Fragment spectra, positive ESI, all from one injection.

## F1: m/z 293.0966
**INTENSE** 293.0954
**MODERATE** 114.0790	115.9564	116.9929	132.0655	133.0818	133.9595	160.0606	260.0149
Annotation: Tentatively EDTA, O=C(O)CN(CCN(CC(=O)O)CC(=O)O)CC(=O)O (C10H16N2O8, [M+H]+). Likely class: Carboxylic acids and derivatives. Retention 0.1 min.
Possible structures for C10H16N2O8 [M+H]+ (probability): EDTA, O=C(O)CN(CCN(CC(=O)O)CC(=O)O)CC(=O)O 69%; other 31%

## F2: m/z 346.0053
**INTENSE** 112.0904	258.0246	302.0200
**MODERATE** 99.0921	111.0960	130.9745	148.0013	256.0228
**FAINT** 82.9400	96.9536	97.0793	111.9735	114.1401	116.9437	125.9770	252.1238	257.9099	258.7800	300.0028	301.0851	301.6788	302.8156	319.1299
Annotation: Mass differences fit CH2O2 to 300.0028. Fragments with one fitting formula: 99.0921 C5H11N2+. Retention 1.8 min.

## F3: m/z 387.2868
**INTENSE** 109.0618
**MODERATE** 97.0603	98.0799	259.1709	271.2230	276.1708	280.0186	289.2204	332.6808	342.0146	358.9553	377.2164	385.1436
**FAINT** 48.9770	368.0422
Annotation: Tentative composition C25H39O3+. Some main peaks are unassigned, so the spectrum may be mixed. Retention 2.4 min.

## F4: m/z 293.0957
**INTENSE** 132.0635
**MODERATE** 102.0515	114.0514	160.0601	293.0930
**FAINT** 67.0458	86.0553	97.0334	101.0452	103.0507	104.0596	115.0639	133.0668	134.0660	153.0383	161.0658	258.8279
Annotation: The ion is C10H17N2O8+. A better scan would help confirm this. Retention 3.0 min.

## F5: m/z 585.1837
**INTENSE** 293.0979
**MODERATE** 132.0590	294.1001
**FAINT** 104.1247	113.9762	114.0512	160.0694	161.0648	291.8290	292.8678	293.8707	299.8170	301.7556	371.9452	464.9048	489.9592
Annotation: Tentatively EDTA, O=C(O)CN(CCN(CC(=O)O)CC(=O)O)CC(=O)O (C10H16N2O8, [2M+H]+). Another ion of the same compound would help confirm this. Retention 3.3 min.

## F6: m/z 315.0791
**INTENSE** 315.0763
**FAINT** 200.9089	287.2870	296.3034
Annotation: The ion is C10H16N2NaO8+. Another ion of the same compound would help confirm this. Retention 3.8 min.

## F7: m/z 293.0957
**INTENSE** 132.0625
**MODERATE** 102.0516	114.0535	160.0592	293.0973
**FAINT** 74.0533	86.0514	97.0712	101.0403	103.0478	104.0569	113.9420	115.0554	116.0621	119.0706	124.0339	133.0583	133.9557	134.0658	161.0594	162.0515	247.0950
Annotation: The ion is C10H17N2O8+. A better scan would help confirm this. Retention 4.1 min.

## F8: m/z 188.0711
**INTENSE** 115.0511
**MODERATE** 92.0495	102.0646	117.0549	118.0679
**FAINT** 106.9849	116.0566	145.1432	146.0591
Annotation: Fragments with one fitting formula: 92.0495 C6H6N+. Retention 4.1 min.

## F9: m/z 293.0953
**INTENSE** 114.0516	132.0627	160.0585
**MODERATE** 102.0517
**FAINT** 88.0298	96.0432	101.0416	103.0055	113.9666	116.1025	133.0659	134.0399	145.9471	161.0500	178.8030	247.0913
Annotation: The ion is C10H17N2O8+. A better scan would help confirm this. Retention 4.5 min.

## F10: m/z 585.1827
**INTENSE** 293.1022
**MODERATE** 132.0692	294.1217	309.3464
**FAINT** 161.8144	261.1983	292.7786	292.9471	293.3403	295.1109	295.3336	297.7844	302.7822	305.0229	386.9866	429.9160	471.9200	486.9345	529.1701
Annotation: [2M+H]+ of C10H16N2O8, probably EDTA, O=C(O)CN(CCN(CC(=O)O)CC(=O)O)CC(=O)O. Another ion of the same compound would help confirm this. Retention 4.6 min.

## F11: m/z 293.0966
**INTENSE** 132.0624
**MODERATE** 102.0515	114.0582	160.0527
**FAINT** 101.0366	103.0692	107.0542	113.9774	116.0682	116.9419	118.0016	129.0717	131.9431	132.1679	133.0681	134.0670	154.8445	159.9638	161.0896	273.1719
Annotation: The ion is C10H17N2O8+. A better scan would help confirm this. Retention 6.1 min.

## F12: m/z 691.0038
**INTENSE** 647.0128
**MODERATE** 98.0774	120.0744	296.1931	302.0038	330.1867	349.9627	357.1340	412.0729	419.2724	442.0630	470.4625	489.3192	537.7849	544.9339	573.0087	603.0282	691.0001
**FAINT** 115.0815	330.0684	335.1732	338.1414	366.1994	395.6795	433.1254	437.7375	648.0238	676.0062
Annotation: Mass differences fit CO2 to 647.0128. Retention 6.5 min.

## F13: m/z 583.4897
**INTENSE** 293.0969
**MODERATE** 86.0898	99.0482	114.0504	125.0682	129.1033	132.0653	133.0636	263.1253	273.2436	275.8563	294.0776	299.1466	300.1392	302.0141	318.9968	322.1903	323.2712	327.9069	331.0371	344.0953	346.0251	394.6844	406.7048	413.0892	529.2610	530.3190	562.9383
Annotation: Fragments with one fitting formula: 132.0653 C5H10NO3+. Retention 6.5 min.

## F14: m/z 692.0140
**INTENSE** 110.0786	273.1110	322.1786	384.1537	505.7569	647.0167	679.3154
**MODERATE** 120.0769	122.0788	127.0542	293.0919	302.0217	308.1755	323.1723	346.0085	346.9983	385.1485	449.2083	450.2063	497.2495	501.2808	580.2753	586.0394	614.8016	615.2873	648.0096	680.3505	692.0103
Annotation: Fragments with one fitting formula: 127.0542 C10H7+. Retention 6.6 min.

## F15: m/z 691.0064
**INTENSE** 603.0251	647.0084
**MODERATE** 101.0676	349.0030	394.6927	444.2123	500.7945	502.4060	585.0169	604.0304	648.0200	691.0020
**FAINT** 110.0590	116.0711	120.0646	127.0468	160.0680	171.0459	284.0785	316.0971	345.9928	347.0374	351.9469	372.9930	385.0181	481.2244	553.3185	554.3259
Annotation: Fragments with one fitting formula: 120.0646 C4H10NO3+, 116.0711 C5H10NO2+. Retention 6.8 min.

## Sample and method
Species: Homo sapiens
MS platform: micrOTOF-Q II
Study design: Metabolomics and lipidomics of cells infected with SARS-CoV-2 to find biomarkers of the inflammatory condition.
Method: HPLC-MS, micrOTOF-Q II
Project: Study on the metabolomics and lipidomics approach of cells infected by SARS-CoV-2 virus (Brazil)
